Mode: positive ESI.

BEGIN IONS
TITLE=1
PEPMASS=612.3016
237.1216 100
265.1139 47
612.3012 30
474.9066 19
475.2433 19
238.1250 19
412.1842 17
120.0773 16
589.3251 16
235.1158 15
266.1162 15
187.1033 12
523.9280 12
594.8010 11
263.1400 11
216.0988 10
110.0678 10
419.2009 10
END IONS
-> Best ion formula, uncertain: C31H42N5O8+. This ion alone may not settle the call. Confidence 0.64. tR 3.6 min.
Peaks:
612.3012 = C31H42N5O8+ (precursor)
475.2433 = C25H35N2O7+
265.1139 = C8H17N4O6+
237.1216 = C10H15N5O2+•
120.0773 = C3H10N3O2+

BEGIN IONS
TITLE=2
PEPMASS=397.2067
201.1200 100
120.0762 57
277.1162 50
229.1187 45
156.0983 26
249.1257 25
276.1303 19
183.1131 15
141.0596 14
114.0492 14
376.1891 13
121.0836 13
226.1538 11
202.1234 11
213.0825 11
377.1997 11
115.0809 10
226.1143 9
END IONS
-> Losses from the precursor: HF to 377.1997. tR 4.0 min.

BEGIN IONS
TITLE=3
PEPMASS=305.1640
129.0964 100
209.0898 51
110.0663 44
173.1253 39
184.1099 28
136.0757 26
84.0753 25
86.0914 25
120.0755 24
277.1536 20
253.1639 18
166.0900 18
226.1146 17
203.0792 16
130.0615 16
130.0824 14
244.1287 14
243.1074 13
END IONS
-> Fragments with one fitting formula: 136.0757 C8H10NO+. tR 2.9 min.

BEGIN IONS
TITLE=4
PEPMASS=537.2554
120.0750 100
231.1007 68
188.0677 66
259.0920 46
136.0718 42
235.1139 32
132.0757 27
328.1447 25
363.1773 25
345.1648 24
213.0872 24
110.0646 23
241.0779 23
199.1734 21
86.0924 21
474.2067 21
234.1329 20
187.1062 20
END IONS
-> Best ion formula, uncertain: C25H37N4O9+. This scan alone may not settle the call. Confidence 0.75. tR 3.6 min.
Peaks:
363.1773 = C18H25N3O5+•
345.1648 = C15H25N2O7+
328.1447 = C23H20O2+•
259.0920 = C10H15N2O6+
241.0779 = C5H13N4O7+
234.1329 = C10H20NO5+
231.1007 = C14H15O3+
213.0872 = C9H13N2O4+
136.0718 = C3H10N3O3+
132.0757 = C4H10N3O2+

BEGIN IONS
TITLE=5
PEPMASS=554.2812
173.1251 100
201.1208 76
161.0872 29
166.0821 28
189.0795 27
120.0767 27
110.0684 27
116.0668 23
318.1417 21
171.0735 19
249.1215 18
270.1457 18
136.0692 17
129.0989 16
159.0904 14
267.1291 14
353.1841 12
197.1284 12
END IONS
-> Best ion formula, uncertain: C25H40N5O9+. This scan alone may not settle the call. tR 3.4 min.

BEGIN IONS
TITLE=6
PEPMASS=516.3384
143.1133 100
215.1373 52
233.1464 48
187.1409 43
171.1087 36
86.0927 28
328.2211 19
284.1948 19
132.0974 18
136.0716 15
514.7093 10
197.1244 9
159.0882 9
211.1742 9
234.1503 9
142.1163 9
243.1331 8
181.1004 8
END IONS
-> Best ion formula, uncertain: C24H46N5O7+. This scan alone may not settle the call. tR 4.0 min.

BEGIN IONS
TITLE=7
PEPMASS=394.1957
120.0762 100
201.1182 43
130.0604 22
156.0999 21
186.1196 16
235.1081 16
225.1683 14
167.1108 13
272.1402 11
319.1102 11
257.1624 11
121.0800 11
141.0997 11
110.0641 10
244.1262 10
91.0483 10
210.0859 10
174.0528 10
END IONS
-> C19H28N3O6+; most likely C19H27N3O6 as [M+H]+. No structure assigned. This scan alone may not settle the call. Confidence 0.88. tR 3.6 min.
Peaks:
272.1402 = C17H20O3+•
235.1081 = C12H15N2O3+
210.0859 = C9H12N3O3+
130.0604 = C4H8N3O2+
120.0762 = C3H10N3O2+
Structure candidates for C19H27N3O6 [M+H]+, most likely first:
Asp-Ile-Phe, CCC(C)C(NC(=O)C(N)CC(=O)O)C(=O)NC(Cc1ccccc1)C(=O)O 0.06
Asp-Leu-Phe, CC(C)CC(NC(=O)C(N)CC(=O)O)C(=O)NC(Cc1ccccc1)C(=O)O 0.06
none of these 0.88

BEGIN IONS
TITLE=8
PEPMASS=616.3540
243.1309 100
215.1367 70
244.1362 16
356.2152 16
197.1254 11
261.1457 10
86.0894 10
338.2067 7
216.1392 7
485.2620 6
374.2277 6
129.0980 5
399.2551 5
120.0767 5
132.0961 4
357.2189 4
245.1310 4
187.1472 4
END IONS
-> C28H50N5O10+; most likely C28H49N5O10 as [M+H]+. No structure assigned. tR 3.9 min.

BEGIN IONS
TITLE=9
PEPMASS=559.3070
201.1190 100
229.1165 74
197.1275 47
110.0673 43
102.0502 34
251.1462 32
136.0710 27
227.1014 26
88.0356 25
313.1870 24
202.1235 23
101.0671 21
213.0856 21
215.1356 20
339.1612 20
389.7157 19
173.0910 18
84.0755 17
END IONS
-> Best ion formula, uncertain: C24H43N6O9+. This scan alone may not settle the call. Confidence 0.73. tR 3.2 min.
Peaks:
339.1612 = C10H23N6O7+
313.1870 = C14H25N4O4+
251.1462 = C7H19N6O4+
229.1165 = C8H15N5O3+•
227.1014 = C10H15N2O4+
213.0856 = C9H13N2O4+
197.1275 = C10H17N2O2+
173.0910 = C7H13N2O3+
136.0710 = C3H10N3O3+

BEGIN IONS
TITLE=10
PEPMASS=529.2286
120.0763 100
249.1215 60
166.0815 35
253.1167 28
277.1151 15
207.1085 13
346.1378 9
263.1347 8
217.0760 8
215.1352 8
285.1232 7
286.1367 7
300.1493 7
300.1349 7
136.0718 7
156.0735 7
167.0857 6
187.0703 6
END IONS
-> C26H33N4O8+; most likely C26H32N4O8 as [M+H]+. No structure assigned. Confidence 0.87. tR 3.5 min.
Peaks:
346.1378 = C17H20N3O5+
300.1493 = C20H18N3+
285.1232 = C16H17N2O3+
263.1347 = C9H19N4O5+
253.1167 = C12H17N2O4+
217.0760 = C15H9N2+
207.1085 = C6H15N4O4+
187.0703 = C7H11N2O4+
166.0815 = C4H12N3O4+
136.0718 = C3H10N3O3+
120.0763 = C3H10N3O2+
Structure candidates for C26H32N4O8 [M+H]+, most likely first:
NC(Cc1ccccc1)C(=O)NC(CCC(=O)O)C(=O)NC(CO)C(=O)NC(Cc1ccccc1)C(=O)O (in silico) 0.19
none of these 0.81

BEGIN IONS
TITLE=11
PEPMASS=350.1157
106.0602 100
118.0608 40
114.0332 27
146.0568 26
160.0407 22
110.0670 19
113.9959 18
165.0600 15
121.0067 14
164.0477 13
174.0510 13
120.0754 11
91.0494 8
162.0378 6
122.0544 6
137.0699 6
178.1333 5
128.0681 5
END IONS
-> [M+H]+ of C16H19N3O4S; a weak lead is Ampicillin, CC1(C)SC2C(NC(=O)C(N)c3ccccc3)C(=O)N2C1C(=O)O or something close to it. Class: Lactams. Confidence 0.53. tR 3.0 min.
Peaks:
178.1333 = C10H16N3+
174.0510 = C5H8N3O4+
165.0600 = C9H11NS+•
164.0477 = C4H10N3O2S+
137.0699 = C7H9N2O+
121.0067 = C2H5N2O2S+
118.0608 = C3H8N3O2+
91.0494 = C2H7N2O2+
Structure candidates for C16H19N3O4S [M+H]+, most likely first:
Ampicillin, CC1(C)SC2C(NC(=O)C(N)c3ccccc3)C(=O)N2C1C(=O)O 0.38
none of these 0.62

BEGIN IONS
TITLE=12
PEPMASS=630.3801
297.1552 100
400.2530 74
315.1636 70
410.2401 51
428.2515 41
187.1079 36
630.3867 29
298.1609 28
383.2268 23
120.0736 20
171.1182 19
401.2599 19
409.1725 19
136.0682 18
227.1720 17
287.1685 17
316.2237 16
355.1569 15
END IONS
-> C28H52N7O9+; most likely C28H51N7O9 as [M+H]+. No structure assigned. This scan alone may not settle the call. Confidence 0.89. tR 3.5 min.
Peaks:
630.3867 = C28H52N7O9+ (precursor)
428.2515 = C21H36N2O7+•
410.2401 = C21H34N2O6+•
409.1725 = C20H27NO8+•
401.2599 = C15H37N4O8+
400.2530 = C17H38NO9+
355.1569 = C10H23N6O8+
316.2237 = C16H26N7+
315.1636 = C12H27O9+
297.1552 = C13H21N4O4+
287.1685 = C10H21N7O3+•
187.1079 = C8H15N2O3+

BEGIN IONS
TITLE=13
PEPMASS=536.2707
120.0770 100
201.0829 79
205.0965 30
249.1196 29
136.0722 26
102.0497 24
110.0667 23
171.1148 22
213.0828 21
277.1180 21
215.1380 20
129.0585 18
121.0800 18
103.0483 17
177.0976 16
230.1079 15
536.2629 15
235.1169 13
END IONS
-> Best ion formula, uncertain: C25H38N5O8+. Confidence 0.55. tR 3.5 min.
Peaks:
277.1180 = C14H17N2O4+
249.1196 = C8H17N4O5+
235.1169 = C10H19O6+
230.1079 = C18H14+•
215.1380 = C10H19N2O3+
213.0828 = C4H13N4O6+
205.0965 = C11H13N2O2+
177.0976 = C5H13N4O3+
136.0722 = C3H10N3O3+
120.0770 = C3H10N3O2+

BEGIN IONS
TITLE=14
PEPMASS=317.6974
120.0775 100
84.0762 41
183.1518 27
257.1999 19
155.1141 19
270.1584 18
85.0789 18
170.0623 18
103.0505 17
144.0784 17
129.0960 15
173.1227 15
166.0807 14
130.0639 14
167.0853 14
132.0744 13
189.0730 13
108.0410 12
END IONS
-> No annotation. tR 3.4 min.

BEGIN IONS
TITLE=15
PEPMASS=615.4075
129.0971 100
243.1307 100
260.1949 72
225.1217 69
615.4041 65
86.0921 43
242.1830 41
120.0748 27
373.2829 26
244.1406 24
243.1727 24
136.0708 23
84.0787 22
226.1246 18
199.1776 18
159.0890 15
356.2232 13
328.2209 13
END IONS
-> C29H55N6O8+; most likely C29H54N6O8 as [M+H]+. No structure assigned. tR 4.1 min.

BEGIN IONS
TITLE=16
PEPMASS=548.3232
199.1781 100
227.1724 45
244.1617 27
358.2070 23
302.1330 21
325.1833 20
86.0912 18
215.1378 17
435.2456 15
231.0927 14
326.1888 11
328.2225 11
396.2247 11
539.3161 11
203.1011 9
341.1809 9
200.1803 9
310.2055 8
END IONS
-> Best ion formula, uncertain: C27H50NO8S+. The call may need more than this one scan. Much of the strong signal is not assigned to this ion. tR 3.3 min.

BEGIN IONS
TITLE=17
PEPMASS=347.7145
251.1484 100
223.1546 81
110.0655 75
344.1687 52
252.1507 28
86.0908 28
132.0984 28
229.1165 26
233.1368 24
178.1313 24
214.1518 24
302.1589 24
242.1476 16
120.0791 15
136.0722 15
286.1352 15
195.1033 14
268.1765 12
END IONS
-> Unknown. tR 3.7 min.

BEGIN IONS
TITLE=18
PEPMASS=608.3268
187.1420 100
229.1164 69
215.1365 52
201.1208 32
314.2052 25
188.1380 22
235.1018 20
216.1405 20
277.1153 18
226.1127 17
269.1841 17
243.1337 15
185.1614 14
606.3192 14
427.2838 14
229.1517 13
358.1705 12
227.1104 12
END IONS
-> C29H46N5O9+; most likely C29H45N5O9 as [M+H]+. No structure assigned. This scan alone may not settle the call. Confidence 0.75. tR 3.8 min.
Peaks:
358.1705 = C14H24N5O6+
269.1841 = C12H23N5O2+•
243.1337 = C11H19N2O4+
229.1164 = C8H15N5O3+•
188.1380 = C8H18N3O2+

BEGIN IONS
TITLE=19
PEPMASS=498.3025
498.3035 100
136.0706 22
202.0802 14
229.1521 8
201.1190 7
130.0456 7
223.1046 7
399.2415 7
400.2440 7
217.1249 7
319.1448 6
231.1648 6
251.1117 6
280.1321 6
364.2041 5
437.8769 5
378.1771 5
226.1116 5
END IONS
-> C22H40N7O6+; most likely C22H39N7O6 as [M+H]+. No structure assigned. This scan alone may not settle the call. Confidence 0.91. tR 3.1 min.
Peaks:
498.3035 = C22H40N7O6+ (precursor)
378.1771 = C19H26N2O6+•
251.1117 = C9H13N7O2+•
136.0706 = C3H10N3O3+
Structure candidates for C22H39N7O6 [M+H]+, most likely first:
CC(C)CC(NC(=O)C(CCCNC(=N)N)NC(=O)C1CCC(=O)N1)C(=O)NC(C(=O)O)C(C)C (in silico) 0.11
CCC(C)C(NC(=O)C(CCCNC(=N)N)NC(=O)C1CCC(=O)N1)C(=O)NC(C(=O)O)C(C)C (in silico) 0.04
none of these 0.85

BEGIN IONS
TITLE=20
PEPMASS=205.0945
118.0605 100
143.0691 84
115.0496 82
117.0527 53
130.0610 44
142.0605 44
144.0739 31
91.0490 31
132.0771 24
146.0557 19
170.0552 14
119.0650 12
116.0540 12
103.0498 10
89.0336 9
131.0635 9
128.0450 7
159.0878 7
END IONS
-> Fragments with one fitting formula: 142.0605 C5H8N3O2+, 115.0496 C4H7N2O2+, 103.0498 C3H7N2O2+. tR 0.6 min.

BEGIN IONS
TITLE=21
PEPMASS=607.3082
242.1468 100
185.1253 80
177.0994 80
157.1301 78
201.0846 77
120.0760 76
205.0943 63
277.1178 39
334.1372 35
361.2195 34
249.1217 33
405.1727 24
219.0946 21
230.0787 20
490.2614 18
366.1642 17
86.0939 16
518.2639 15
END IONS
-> C28H43N6O9+; most likely C28H42N6O9 as [M+H]+. No structure assigned. Confidence 0.78. tR 3.5 min.
Peaks:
490.2614 = C21H38N4O9+•
405.1727 = C14H25N6O8+
366.1642 = C17H24N3O6+
277.1178 = C14H17N2O4+
201.0846 = C6H11N5O3+•
120.0760 = C3H10N3O2+
Structure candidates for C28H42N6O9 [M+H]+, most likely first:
CC(C)CC(NC(=O)C(C)N)C(=O)NCC(=O)NC(Cc1ccccc1)C(=O)NC(CCC(=O)O)C(=O)NC(C)C(=O)O (in silico) 0.11
none of these 0.89

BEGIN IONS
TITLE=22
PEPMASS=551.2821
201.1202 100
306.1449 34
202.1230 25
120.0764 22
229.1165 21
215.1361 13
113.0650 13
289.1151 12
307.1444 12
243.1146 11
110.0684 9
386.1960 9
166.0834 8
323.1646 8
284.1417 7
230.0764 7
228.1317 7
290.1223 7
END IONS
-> C25H39N6O8+; most likely C25H38N6O8 as [M+H]+. No structure assigned. tR 3.6 min.

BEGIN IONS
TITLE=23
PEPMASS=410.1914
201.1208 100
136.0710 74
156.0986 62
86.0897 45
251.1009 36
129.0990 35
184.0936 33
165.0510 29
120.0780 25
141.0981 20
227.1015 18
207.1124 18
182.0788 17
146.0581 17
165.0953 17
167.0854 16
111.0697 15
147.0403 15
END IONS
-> Best ion formula, uncertain: C19H28N3O7+. tR 3.0 min.

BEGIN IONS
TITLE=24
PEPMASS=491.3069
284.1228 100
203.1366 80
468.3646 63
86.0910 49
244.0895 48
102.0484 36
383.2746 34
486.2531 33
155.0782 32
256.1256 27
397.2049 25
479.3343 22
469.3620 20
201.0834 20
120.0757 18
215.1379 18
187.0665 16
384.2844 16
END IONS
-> Best ion formula, uncertain: C22H43N4O8+. This ion alone may not settle the call. tR 3.9 min.

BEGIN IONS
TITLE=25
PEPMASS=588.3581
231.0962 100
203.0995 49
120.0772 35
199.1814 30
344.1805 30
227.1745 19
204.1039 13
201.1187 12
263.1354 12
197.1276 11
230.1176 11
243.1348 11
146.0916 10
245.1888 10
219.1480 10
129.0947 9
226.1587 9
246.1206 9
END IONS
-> Fragments with one fitting formula: 146.0916 C5H12N3O2+. tR 4.0 min.

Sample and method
Species: Homo sapiens
Mass spectrometer: maXis
Preparation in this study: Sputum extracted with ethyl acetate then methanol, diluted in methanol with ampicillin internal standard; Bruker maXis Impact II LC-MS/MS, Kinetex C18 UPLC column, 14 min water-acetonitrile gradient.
Run details: clinical group: cystic fibrosis; material: sputum; method: Bruker maXis Impact II, C18 reversed-phase LC-MS/MS; extract: ethyl acetate and methanol
Study: Longitudinal CF Sputum Samples
